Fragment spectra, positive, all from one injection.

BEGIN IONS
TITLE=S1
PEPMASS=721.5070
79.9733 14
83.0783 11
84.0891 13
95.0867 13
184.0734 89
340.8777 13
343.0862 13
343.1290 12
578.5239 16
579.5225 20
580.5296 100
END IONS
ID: Tentative composition C44H70N2O4P+. This ion alone may not settle the call. Eluted at 9.8 min. CE 25.

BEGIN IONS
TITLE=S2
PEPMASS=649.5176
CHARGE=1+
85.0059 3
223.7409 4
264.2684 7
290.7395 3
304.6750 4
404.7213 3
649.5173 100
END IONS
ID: Reads as inorganic or metal-containing ion. Eluted at 11.2 min. CE 25.

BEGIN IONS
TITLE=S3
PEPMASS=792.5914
83.0861 4 C6H11+
86.0971 11 C5H12N+
146.9816 13 C2H5NaO4P+
184.0735 100
587.5424 6
607.5557 7
609.5192 6
733.5107 19
792.5923 12 C44H84NNaO7P+ precursor
END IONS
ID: Tentative composition C44H84NNaO7P+. Likely class: Glycerophospholipids. Eluted at 9.4 min. CE 25.

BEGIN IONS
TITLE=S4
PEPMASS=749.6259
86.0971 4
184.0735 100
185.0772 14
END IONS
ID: Probably PC O-34:0, C42H86NO7P, as [M+H]+. What was isolated is the M+1 isotope of that ion. Eluted at 11.3 min. CE 25.

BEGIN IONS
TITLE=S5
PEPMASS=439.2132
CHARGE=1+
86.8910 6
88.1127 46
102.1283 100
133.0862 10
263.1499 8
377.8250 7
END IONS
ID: Fragments with one fitting formula: 133.0862 C6H13O3+, 102.1283 C6H16N+, 88.1127 C5H14N+. No confident formula. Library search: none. Eluted at 10.5 min. CE 25.

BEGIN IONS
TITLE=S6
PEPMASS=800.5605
86.0971 4 C5H12N+
184.0735 100
END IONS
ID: Tentative composition C45H80NNaO7P+. This ion alone may not settle the call. The spectrum may be mixed. Eluted at 10.3 min. CE 25.

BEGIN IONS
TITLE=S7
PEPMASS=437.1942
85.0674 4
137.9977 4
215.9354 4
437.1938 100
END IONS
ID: Tentative composition C24H30NaO6+. This ion alone may not settle the call. Eluted at 11.1 min. CE 25.

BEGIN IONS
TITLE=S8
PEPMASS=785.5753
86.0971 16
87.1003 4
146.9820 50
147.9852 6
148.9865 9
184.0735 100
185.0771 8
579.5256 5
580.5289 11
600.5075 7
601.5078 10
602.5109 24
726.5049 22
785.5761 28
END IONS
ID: Precursor loses C3H9N to 726.5049. Fragments with one fitting formula: 86.0971 C5H12N+. No confident formula. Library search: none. Eluted at 9.5 min. CE 25.

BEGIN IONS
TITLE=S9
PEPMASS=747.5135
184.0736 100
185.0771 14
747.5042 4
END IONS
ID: Ranked ion formulas (unconfirmed): C40H72N2NaO9+, score 0.09. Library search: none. The spectrum may be mixed. Eluted at 10.4 min. CE 25.

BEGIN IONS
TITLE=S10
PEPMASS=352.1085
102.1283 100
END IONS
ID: Fragments with one fitting formula: 102.1283 C6H16N+. Ranked ion formulas (unconfirmed): C9H22NO13+, score 0.23. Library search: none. Eluted at 10.5 min. CE 25.

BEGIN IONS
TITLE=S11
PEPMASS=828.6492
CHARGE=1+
86.0969 5 C5H12N+
184.0735 100 C5H15NO4P+
579.9859 5
END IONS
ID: Tentative composition C47H91NO8P+. Likely class: Glycerophospholipids. Eluted at 11.2 min. CE 25.

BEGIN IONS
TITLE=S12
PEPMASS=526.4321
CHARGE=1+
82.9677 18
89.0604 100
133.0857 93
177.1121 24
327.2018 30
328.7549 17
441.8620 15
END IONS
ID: Tentative composition C27H60NO8+. The call may need more than this one scan. Eluted at 11.8 min. CE 25.
Ranked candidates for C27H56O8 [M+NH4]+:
- CCCCCCCCCCCCCOCCOCCOCCOCCOCCOCCOCCO (0.11)
- CC(C)CCCCCCCCCCOCCOCCOCCOCCOCCOCCOCCO (0.09)
- something else (0.80)

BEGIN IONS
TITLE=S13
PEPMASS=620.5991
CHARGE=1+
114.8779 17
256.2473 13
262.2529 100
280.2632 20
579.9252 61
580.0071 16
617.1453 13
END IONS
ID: Tentative composition C40H78NO3+. Eluted at 12.1 min. CE 25.

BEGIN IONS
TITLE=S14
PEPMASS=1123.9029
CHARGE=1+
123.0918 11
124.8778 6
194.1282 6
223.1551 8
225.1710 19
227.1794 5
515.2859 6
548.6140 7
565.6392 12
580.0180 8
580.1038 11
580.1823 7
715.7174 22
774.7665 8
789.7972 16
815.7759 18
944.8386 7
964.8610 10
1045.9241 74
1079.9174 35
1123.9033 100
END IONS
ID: Precursor loses CO2 to 1079.9174. Fragments with one fitting formula: 123.0918 C7H11N2+. No confident formula. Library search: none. Eluted at 10.4 min. CE 25.

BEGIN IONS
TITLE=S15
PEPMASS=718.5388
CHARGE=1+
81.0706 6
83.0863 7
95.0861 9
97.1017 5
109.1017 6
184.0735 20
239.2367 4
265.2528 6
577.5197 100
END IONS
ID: The ion is C39H77NO8P+. Eluted at 9.7 min. CE 25.

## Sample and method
Sample origin: Homo sapiens
MS platform: Thermo Q Exactive Orbitrap
Run details: a blank or control run
Genotype: control shRNA (shNC)
Extract: methanol-chloroform lipid extraction
Medium: DMEM with 10% fetal bovine serum
Method: positive ion mode
Strain: RCC4
Material: renal cancer cells
Data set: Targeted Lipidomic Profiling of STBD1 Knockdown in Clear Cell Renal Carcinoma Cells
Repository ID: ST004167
